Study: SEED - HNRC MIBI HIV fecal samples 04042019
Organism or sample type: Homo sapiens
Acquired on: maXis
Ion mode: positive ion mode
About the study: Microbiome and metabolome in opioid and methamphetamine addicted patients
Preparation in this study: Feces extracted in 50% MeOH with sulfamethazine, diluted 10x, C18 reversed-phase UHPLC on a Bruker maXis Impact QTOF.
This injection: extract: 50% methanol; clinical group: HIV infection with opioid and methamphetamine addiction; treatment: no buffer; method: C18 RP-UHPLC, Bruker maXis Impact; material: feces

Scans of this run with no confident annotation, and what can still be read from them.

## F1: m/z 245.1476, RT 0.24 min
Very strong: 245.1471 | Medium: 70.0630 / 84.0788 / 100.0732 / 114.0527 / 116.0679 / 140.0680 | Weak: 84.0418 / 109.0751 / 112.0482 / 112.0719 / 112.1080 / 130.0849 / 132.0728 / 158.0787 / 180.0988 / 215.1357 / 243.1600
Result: Ion formula C11H21N2O4+; adduct and structure open. This scan alone may not settle the call.

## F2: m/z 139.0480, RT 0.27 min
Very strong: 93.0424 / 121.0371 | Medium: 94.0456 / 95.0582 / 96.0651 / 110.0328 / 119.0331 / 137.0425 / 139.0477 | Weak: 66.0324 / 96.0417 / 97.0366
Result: Tentative composition C6H7N2O2+. This scan alone may not settle the call.

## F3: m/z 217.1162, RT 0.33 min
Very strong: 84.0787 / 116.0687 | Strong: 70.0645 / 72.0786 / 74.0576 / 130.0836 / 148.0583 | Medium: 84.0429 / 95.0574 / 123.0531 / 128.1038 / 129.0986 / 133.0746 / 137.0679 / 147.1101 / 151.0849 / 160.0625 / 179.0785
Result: Likely formula C9H16N2O4 ([M+H]+, ion C9H17N2O4+).
